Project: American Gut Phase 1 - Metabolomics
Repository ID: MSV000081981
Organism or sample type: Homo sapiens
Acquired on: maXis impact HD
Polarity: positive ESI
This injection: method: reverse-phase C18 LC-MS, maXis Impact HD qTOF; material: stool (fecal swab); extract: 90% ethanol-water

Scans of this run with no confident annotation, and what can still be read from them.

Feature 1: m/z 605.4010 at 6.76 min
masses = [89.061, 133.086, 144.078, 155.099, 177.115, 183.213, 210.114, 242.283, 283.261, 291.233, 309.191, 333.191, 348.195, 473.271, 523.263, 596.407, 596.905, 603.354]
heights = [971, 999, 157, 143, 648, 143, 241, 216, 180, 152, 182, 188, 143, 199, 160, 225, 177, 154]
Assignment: No annotation.

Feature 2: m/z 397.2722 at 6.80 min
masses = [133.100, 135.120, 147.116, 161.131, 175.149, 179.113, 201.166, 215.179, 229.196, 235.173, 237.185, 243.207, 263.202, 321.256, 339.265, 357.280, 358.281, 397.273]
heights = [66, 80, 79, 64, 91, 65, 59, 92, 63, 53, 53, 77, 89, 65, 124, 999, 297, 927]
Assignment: Best ion formula, uncertain: C24H38NaO3+.
Peak formulas, by exact mass: 397.273 C24H38NaO3+ precursor; 357.280 C24H37O2+ (loss of HNaO); 339.265 C22H36NaO+ (loss of C2H2O2); 237.185 C15H25O2+; 215.179 C16H23+; 175.149 C13H19+; 147.116 C11H15+

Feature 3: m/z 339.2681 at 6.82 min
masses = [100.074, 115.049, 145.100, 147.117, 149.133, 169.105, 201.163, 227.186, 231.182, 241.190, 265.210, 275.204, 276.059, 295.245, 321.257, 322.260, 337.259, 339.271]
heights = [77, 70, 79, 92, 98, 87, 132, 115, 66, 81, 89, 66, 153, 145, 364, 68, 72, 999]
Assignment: Losses from the precursor: H2O to 321.257. By mass alone: 147.117 C11H15+, 145.100 C11H13+, 115.049 C4H7N2O2+.

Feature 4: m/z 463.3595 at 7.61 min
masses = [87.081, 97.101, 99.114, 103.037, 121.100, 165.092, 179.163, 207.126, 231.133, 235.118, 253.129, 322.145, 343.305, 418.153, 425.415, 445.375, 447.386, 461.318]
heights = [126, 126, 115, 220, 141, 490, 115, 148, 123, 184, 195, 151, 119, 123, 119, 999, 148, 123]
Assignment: By mass alone: 121.100 C9H13+, 97.101 C7H13+, 87.081 C5H11O+.

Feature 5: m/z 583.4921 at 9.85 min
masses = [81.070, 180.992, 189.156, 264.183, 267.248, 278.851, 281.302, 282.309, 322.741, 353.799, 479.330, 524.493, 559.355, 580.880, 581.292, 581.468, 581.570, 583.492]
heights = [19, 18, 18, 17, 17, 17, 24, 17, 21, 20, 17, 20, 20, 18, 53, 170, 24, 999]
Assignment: By mass alone: 81.070 C6H9+.
